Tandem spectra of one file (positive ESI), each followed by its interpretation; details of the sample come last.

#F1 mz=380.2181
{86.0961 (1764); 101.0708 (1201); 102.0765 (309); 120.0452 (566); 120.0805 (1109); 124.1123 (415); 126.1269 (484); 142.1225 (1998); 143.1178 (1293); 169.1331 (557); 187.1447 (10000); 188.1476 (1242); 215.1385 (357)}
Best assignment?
Tentatively Thr-Ile-Phe, CCC(C)C(NC(=O)C(N)C(C)O)C(=O)NC(Cc1ccccc1)C(=O)O or a related isomer (C19H29N3O5, [M+H]+). Likely class: Polypeptides. Retention 3.2 min.
Possible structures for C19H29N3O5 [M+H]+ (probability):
Thr-Ile-Phe, CCC(C)C(NC(=O)C(N)C(C)O)C(=O)NC(Cc1ccccc1)C(=O)O, p=44%
Thr-Leu-Phe, CC(C)CC(NC(=O)C(N)C(C)O)C(=O)NC(Cc1ccccc1)C(=O)O, p=7%
other, p=49%
Fragment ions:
m/z 86.0961 C5H12N+
m/z 101.0708 C4H9N2O+
m/z 120.0452 C7H6NO+
m/z 120.0805 C8H10N+
m/z 124.1123 C8H14N+
m/z 126.1269 C8H16N+
m/z 142.1225 C8H16NO+
m/z 143.1178 C7H15N2O+
m/z 169.1331 C9H17N2O+
m/z 187.1447 C9H19N2O2+

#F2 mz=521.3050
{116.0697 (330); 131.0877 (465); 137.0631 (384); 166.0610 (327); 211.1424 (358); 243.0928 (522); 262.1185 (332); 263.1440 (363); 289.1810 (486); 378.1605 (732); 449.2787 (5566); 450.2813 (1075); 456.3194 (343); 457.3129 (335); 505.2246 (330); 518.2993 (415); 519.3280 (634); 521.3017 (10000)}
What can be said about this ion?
By mass alone: 116.0697 C5H10NO2+. Ranked ion formulas (unconfirmed): C28H45N2O5S+ 0.12. Retention 4.2 min.

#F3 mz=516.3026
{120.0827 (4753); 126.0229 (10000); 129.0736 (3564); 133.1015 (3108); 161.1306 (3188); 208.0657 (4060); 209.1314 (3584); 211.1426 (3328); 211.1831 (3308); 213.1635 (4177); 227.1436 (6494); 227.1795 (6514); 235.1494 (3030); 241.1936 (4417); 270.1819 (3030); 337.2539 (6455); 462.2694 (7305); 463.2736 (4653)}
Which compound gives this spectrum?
Tentatively Taurocholic acid, CC(CCC(=O)NCCS(=O)(=O)O)C1CCC2C3C(O)CC4CC(O)CCC4(C)C3CC(O)C12C or a related isomer (C26H45NO7S, [M+H]+). Likely class: Steroids and steroid derivatives. Retention 4.0 min.
Fragment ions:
m/z 126.0229 C2H8NO3S+
m/z 129.0736 C7H13S+
m/z 133.1015 C10H13+
m/z 209.1314 C16H17+
m/z 213.1635 C16H21+
m/z 227.1436 C16H19O+
m/z 227.1795 C17H23+
m/z 235.1494 C18H19+
m/z 241.1936 C18H25+
m/z 462.2694 C26H40NO4S+ loss of 3 H2O
m/z 463.2736 C23H43O7S+ loss of C3H3N

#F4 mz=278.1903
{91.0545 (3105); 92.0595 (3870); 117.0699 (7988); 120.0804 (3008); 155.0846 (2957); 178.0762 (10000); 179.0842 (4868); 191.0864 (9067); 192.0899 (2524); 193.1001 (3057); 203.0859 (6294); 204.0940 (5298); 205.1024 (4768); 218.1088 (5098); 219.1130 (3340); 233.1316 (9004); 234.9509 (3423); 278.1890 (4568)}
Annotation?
The ion is C20H24N+. Likely class: Dibenzocycloheptenes. Retention 3.2 min.
Fragment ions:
m/z 91.0545 C7H7+
m/z 117.0699 C9H9+
m/z 120.0804 C8H10N+
m/z 155.0846 C12H11+
m/z 179.0842 C14H11+ loss of C6H13N
m/z 191.0864 C15H11+ loss of C5H13N
m/z 193.1001 C15H13+ loss of C5H11N
m/z 205.1024 C16H13+ loss of C4H11N
m/z 233.1316 C18H17+ loss of C2H7N
m/z 278.1890 precursor

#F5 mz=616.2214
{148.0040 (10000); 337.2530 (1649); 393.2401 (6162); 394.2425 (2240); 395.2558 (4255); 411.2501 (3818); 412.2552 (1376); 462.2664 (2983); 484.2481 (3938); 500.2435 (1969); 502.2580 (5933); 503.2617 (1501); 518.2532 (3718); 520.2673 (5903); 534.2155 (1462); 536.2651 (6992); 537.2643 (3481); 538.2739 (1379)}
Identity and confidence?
Likely formula C26H43NO10S2 ([M+Na]+, ion C26H43NNaO10S2+). Retention 3.9 min.
Fragment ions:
m/z 411.2501 C24H36NaO4+
m/z 518.2532 C26H41NNaO6S+ loss of H2O4S
m/z 520.2673 C26H43NNaO6S+ loss of O4S
m/z 536.2651 C26H43NNaO7S+ loss of SO3
m/z 537.2643 C26H42NaO10+ loss of HNS2

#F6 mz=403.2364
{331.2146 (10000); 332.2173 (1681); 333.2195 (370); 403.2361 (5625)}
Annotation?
Ion formula probably C26H31N2O2+. This scan alone may not settle the call. Retention 4.2 min.
Possible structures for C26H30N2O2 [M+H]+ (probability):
CCOC(=O)c1cnc2c(ccc3ccccc32)c1N1CC2(C)CC1CC(C)(C)C2, p=15%
other, p=85%
Fragment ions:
m/z 331.2146 C23H27N2+ loss of C3H4O2
m/z 403.2361 precursor

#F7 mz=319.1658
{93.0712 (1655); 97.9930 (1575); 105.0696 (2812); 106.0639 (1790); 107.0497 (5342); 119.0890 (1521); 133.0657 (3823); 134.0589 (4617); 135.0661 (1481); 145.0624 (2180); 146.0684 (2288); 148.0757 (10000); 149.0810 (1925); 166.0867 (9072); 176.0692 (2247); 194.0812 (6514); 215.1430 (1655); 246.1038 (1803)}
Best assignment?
Ion formula probably C17H23N2O4+. Retention 3.9 min.
Fragment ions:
m/z 93.0712 C7H9+
m/z 105.0696 C8H9+
m/z 106.0639 C7H8N+
m/z 107.0497 C7H7O+
m/z 133.0657 C9H9O+
m/z 134.0589 C8H8NO+
m/z 135.0661 C5H11O4+
m/z 148.0757 C9H10NO+
m/z 166.0867 C9H12NO2+
m/z 176.0692 C10H10NO2+
m/z 194.0812 C10H12NO3+
m/z 215.1430 C15H19O+

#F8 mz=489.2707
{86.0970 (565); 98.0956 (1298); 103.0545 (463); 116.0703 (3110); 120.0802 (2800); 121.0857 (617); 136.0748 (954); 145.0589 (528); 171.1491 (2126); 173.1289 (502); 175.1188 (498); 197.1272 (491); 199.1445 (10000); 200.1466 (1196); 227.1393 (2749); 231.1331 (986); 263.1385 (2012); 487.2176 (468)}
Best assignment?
Ion formula probably C25H37N4O6+. Retention 3.4 min.
Fragment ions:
m/z 86.0970 C5H12N+
m/z 98.0956 C6H12N+
m/z 103.0545 C8H7+
m/z 116.0703 C5H10NO2+
m/z 120.0802 C8H10N+
m/z 136.0748 C8H10NO+
m/z 171.1491 C9H19N2O+
m/z 173.1289 C8H17N2O2+
m/z 175.1188 C6H15N4O2+
m/z 197.1272 C10H17N2O2+
m/z 199.1445 C10H19N2O2+
m/z 227.1393 C11H19N2O3+
m/z 231.1331 C10H19N2O4+
m/z 263.1385 C14H19N2O3+

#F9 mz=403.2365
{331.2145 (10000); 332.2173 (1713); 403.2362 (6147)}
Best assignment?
Ion formula probably C26H31N2O2+. This scan alone may not settle the call. Retention 4.2 min.
Possible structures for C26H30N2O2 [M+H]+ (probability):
CCOC(=O)c1cnc2c(ccc3ccccc32)c1N1CC2(C)CC1CC(C)(C)C2, p=15%
other, p=85%
Fragment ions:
m/z 331.2145 C23H27N2+ loss of C3H4O2
m/z 403.2362 precursor

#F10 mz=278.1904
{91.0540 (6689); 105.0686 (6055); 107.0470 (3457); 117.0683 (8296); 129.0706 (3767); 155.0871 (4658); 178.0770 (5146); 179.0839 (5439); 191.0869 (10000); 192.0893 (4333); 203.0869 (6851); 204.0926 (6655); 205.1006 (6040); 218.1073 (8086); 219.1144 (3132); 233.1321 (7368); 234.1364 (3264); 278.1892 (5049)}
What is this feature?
The ion is C20H24N+. Retention 3.3 min.

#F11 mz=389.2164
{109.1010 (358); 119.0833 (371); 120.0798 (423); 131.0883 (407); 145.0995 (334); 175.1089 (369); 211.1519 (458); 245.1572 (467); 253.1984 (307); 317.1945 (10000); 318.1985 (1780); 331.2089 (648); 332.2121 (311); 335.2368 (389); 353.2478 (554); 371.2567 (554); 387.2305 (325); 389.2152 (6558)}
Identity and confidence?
Tentatively CCCCOCCOCCOCCOCCOCCOCCC(=O)O (C17H34O8, [M+Na]+). This scan alone may not settle the call. Retention 4.0 min.
Possible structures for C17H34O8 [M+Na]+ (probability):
CCCCOCCOCCOCCOCCOCCOCCC(=O)O, p=64%
other, p=36%

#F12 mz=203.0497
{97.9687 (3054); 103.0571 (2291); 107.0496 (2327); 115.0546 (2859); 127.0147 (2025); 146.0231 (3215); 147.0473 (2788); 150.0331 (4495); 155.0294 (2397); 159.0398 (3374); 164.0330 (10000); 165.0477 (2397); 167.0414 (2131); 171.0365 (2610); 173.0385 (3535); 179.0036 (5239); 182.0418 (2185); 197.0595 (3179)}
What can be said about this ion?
Mass differences fit CH2O to 173.0385. Retention 4.2 min.

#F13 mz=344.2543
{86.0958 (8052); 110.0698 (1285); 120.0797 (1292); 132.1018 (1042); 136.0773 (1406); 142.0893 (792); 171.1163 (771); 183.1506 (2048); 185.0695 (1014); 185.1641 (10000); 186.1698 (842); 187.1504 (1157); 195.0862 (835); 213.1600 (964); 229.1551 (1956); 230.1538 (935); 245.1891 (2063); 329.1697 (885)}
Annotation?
Likely formula C17H33N3O4 ([M+H]+, ion C17H34N3O4+). Likely class: Polypeptides. Retention 3.1 min.
Possible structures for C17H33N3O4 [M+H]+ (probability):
Val-Ile-Ile, CCC(C)C(NC(=O)C(NC(=O)C(N)C(C)C)C(C)CC)C(=O)O, p=8%
Val-Ile-Leu, CCC(C)C(NC(=O)C(N)C(C)C)C(=O)NC(CC(C)C)C(=O)O, p=5%
other, p=87%
Fragment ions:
m/z 86.0958 C5H12N+
m/z 120.0797 C8H10N+
m/z 132.1018 C6H14NO2+
m/z 171.1163 C13H15+
m/z 183.1506 C10H19N2O+
m/z 185.1641 C10H21N2O+
m/z 213.1600 C11H21N2O2+
m/z 229.1551 C11H21N2O3+
m/z 230.1538 C15H20NO+

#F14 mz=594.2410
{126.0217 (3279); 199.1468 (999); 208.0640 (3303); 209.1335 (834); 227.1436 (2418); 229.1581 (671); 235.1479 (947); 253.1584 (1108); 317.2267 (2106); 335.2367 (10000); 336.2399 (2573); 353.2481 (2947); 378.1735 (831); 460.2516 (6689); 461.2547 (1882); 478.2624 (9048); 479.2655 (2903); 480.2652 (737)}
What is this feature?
Likely formula C26H43NO10S2 ([M+H]+, ion C26H44NO10S2+). Likely class: Steroids and steroid derivatives. Retention 3.8 min.
Possible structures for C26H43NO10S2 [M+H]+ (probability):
CC(CCC(=O)NCCS(=O)(=O)O)C1CCC2C3C(=O)CC4CC(OS(=O)(=O)O)CCC4(C)C3CC(O)C12C (in silico), p=4%
CC(CCC(=O)NCCS(=O)(=O)O)C1CCC2C3C(OS(=O)(=O)O)CC4CC(=O)CCC4(C)C3CC(O)C12C (in silico), p=3%
CC(CCC(=O)NCCS(=O)(=O)O)C1CCC2C3C(O)CC4CC(=O)CCC4(C)C3CC(OS(=O)(=O)O)C12C (in silico), p=3%
other, p=90%
Fragment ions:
m/z 126.0217 C2H8NO3S+
m/z 199.1468 C15H19+
m/z 208.0640 C7H14NO4S+
m/z 209.1335 C16H17+
m/z 227.1436 C16H19O+
m/z 229.1581 C16H21O+
m/z 235.1479 C18H19+
m/z 253.1584 C18H21O+
m/z 317.2267 C24H29+
m/z 335.2367 C24H31O+

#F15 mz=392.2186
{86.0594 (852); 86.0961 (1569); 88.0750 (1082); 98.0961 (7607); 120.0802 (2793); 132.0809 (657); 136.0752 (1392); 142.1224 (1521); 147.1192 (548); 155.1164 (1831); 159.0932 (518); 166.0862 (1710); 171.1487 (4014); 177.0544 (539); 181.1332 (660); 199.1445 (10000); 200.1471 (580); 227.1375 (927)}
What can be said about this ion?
Ion formula probably C20H30N3O5+. Retention 3.2 min.
Fragment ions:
m/z 86.0594 C4H8NO+
m/z 86.0961 C5H12N+
m/z 88.0750 C4H10NO+
m/z 98.0961 C6H12N+
m/z 120.0802 C8H10N+
m/z 132.0809 C9H10N+
m/z 136.0752 C8H10NO+
m/z 142.1224 C8H16NO+
m/z 166.0862 C9H12NO2+
m/z 171.1487 C9H19N2O+
m/z 177.0544 C10H9O3+
m/z 181.1332 C10H17N2O+
m/z 199.1445 C10H19N2O2+
m/z 227.1375 C11H19N2O3+

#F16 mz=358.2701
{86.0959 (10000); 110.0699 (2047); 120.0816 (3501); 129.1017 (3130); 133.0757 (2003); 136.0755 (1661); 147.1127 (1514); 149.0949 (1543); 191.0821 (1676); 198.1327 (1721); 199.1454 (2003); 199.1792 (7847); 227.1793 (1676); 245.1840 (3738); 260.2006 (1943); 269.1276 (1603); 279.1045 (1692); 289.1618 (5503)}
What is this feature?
Ion formula probably C18H36N3O4+. This scan alone may not settle the call. Retention 3.4 min.
Possible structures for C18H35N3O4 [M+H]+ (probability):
Leu-leu-leu, CC(C)CC(N)C(=O)NC(CC(C)C)C(=O)NC(CC(C)C)C(=O)O, p=15%
Ile-Ile-Ile, CCC(C)C(N)C(=O)NC(C(=O)NC(C(=O)O)C(C)CC)C(C)CC, p=12%
Leu-Ile-Ile, CCC(C)C(NC(=O)C(NC(=O)C(N)CC(C)C)C(C)CC)C(=O)O, p=4%
Ile-Ile-Leu, CCC(C)C(N)C(=O)NC(C(=O)NC(CC(C)C)C(=O)O)C(C)CC, p=4%
Leu-Leu-Ile, CCC(C)C(NC(=O)C(CC(C)C)NC(=O)C(N)CC(C)C)C(=O)O, p=3%
other, p=62%
Fragment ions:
m/z 86.0959 C5H12N+
m/z 120.0816 C8H10N+
m/z 129.1017 C6H13N2O+
m/z 133.0757 C8H9N2+
m/z 136.0755 C8H10NO+
m/z 147.1127 C6H15N2O2+
m/z 191.0821 C10H11N2O2+
m/z 199.1454 C10H19N2O2+
m/z 199.1792 C11H23N2O+
m/z 227.1793 C17H23+
m/z 245.1840 C12H25N2O3+
m/z 260.2006 C17H26NO+ loss of CH10N2O3

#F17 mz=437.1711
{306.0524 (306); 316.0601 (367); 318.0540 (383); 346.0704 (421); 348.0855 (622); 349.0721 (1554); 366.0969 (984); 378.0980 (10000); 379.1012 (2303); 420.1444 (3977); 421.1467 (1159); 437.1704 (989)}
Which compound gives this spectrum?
Mass differences fit NH3 to 420.1444, C3H9N to 378.0980. Ranked ion formulas (unconfirmed): C24H25N2O6+ 0.86. Assuming C24H25N2O6+: assigned ions: 420.1444 C24H22NO6+, 378.0980 C21H16NO6+, 366.0969 C20H16NO6+, 349.0721 C20H13O6+, 348.0855 C20H14NO5+. Retention 3.8 min.

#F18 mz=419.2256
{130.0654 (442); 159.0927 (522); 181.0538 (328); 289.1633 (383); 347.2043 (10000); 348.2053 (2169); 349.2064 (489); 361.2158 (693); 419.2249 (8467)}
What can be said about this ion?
Likely formula C18H36O9 ([M+Na]+, ion C18H36NaO9+). Likely class: Carboxylic acids and derivatives. Retention 3.8 min.
Possible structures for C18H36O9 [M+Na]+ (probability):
CCCOCCOCCOCCOCCOCCOCCOCCC(=O)O, p=6%
O=C(O)CCOCCCOCCCOCCCOCCCOCC(O)CO (in silico), p=4%
CC(C)OCCOCCOCCOCCOCCOCCOCCC(=O)O, p=4%
COCCOCCOCCOCCOCCCOCCCOCCC(=O)O (in silico), p=3%
other, p=83%

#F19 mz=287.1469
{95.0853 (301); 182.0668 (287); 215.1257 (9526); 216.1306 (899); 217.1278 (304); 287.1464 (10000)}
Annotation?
Likely formula C12H24O6 ([M+Na]+, ion C12H24NaO6+). Likely class: Carboxylic acids and derivatives. This scan alone may not settle the call. Retention 3.3 min.
Possible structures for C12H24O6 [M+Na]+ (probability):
3-[2-[2-(2-propoxyethoxy)ethoxy]ethoxy]propanoic acid, CCCOCCOCCOCCOCCC(=O)O, p=25%
CC(O)COC(C)COC(C)COC(C)C(=O)O (in silico), p=4%
CC(C)OCCOCCOCCOCCC(=O)O, p=3%
other, p=68%
Fragment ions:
m/z 215.1257 C9H20NaO4+ loss of C3H4O2
m/z 287.1464 precursor

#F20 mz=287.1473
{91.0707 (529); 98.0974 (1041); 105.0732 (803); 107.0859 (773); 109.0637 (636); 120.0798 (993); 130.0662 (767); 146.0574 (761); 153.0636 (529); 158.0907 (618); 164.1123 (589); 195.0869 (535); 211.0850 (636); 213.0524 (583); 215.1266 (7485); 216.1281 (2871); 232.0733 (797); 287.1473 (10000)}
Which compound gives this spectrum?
By mass alone: 130.0662 C9H8N+, 107.0859 C8H11+, 98.0974 C6H12N+. Retention 3.3 min.

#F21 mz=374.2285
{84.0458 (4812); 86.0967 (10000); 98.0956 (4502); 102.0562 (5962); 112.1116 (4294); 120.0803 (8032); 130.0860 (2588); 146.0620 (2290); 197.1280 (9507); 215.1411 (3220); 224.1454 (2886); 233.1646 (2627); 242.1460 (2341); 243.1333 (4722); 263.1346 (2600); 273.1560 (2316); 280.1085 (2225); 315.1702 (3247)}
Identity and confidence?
Ion formula probably C17H32N3O6+. Retention 3.1 min.
Possible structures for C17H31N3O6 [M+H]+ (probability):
Glu-Ile-Leu, CCC(C)C(NC(=O)C(N)CCC(=O)O)C(=O)NC(CC(C)C)C(=O)O, p=12%
Leu-Glu-Leu, CC(C)CC(N)C(=O)NC(CCC(=O)O)C(=O)NC(CC(C)C)C(=O)O, p=7%
Glu-Leu-Ile, CCC(C)C(NC(=O)C(CC(C)C)NC(=O)C(N)CCC(=O)O)C(=O)O, p=6%
other, p=75%
Fragment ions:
m/z 86.0967 C5H12N+
m/z 98.0956 C6H12N+
m/z 102.0562 C4H8NO2+
m/z 112.1116 C7H14N+
m/z 120.0803 C8H10N+
m/z 130.0860 C6H12NO2+
m/z 197.1280 C10H17N2O2+
m/z 233.1646 C14H21N2O+
m/z 243.1333 C11H19N2O4+

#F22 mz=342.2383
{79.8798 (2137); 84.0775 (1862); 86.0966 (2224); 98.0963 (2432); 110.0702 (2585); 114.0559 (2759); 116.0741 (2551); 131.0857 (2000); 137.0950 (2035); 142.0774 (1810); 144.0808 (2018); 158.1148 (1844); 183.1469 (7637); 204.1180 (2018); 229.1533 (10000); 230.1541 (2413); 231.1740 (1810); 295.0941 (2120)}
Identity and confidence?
Ion formula probably C17H32N3O4+. This scan alone may not settle the call. Retention 3.1 min.

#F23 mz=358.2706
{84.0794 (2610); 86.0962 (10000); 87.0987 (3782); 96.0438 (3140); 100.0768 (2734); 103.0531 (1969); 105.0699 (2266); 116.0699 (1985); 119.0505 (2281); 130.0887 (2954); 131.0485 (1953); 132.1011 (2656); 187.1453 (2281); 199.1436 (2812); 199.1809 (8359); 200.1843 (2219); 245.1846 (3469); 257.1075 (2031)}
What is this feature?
Ion formula probably C18H36N3O4+. Retention 3.5 min.
Possible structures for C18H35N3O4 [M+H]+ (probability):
Ile-Ile-Ile, CCC(C)C(N)C(=O)NC(C(=O)NC(C(=O)O)C(C)CC)C(C)CC, p=15%
Leu-leu-leu, CC(C)CC(N)C(=O)NC(CC(C)C)C(=O)NC(CC(C)C)C(=O)O, p=9%
Ile-Ile-Leu, CCC(C)C(N)C(=O)NC(C(=O)NC(CC(C)C)C(=O)O)C(C)CC, p=7%
Ile-Leu-Leu, CCC(C)C(N)C(=O)NC(CC(C)C)C(=O)NC(CC(C)C)C(=O)O, p=4%
Ile-Leu-Ile, CCC(C)C(N)C(=O)NC(CC(C)C)C(=O)NC(C(=O)O)C(C)CC, p=4%
other, p=61%
Fragment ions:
m/z 86.0962 C5H12N+
m/z 96.0438 C5H6NO+
m/z 100.0768 C5H10NO+
m/z 103.0531 C8H7+
m/z 105.0699 C8H9+
m/z 116.0699 C5H10NO2+
m/z 131.0485 C9H7O+
m/z 132.1011 C6H14NO2+
m/z 187.1453 C9H19N2O2+
m/z 199.1436 C10H19N2O2+
m/z 199.1809 C11H23N2O+
m/z 245.1846 C12H25N2O3+

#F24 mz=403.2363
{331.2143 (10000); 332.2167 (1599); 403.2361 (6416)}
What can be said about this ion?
Ion formula probably C26H31N2O2+. This scan alone may not settle the call. Retention 4.3 min.
Possible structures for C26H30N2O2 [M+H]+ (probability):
CCOC(=O)c1cnc2c(ccc3ccccc32)c1N1CC2(C)CC1CC(C)(C)C2, p=15%
other, p=85%
Fragment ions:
m/z 331.2143 C23H27N2+ loss of C3H4O2
m/z 403.2361 precursor

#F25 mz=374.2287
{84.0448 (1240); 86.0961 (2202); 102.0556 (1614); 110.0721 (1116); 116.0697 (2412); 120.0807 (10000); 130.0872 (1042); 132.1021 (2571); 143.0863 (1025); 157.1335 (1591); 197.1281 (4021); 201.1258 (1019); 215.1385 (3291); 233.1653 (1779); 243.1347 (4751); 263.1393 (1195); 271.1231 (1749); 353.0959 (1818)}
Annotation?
Ion formula probably C17H32N3O6+. Retention 3.1 min.
Possible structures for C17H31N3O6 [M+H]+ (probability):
Glu-Ile-Leu, CCC(C)C(NC(=O)C(N)CCC(=O)O)C(=O)NC(CC(C)C)C(=O)O, p=8%
Glu-Leu-Ile, CCC(C)C(NC(=O)C(CC(C)C)NC(=O)C(N)CCC(=O)O)C(=O)O, p=7%
CC(C)CC(NC(=O)C(CC(C)C)NC(=O)CCC(N)C(=O)O)C(=O)O, p=7%
Glu-Leu-Leu, CC(C)CC(NC(=O)C(CC(C)C)NC(=O)C(N)CCC(=O)O)C(=O)O, p=5%
other, p=73%
Fragment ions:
m/z 84.0448 C4H6NO+
m/z 86.0961 C5H12N+
m/z 102.0556 C4H8NO2+
m/z 110.0721 C5H8N3+
m/z 116.0697 C5H10NO2+
m/z 120.0807 C8H10N+
m/z 130.0872 C6H12NO2+
m/z 132.1021 C6H14NO2+
m/z 143.0863 C11H11+
m/z 157.1335 C8H17N2O+
m/z 197.1281 C10H17N2O2+
m/z 215.1385 C10H19N2O3+
m/z 233.1653 C14H21N2O+
m/z 243.1347 C11H19N2O4+
m/z 263.1393 C14H19N2O3+

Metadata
Organism or sample type: Mus musculus
MS platform: maXis
Study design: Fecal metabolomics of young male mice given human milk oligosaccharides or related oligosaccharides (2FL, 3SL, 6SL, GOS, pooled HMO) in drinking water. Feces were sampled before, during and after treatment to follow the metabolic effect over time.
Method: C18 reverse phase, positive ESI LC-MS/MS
Treatment: pHMO in drinking water
Treatment stage: Treatment
Time: day of treatment: d1
Material: feces
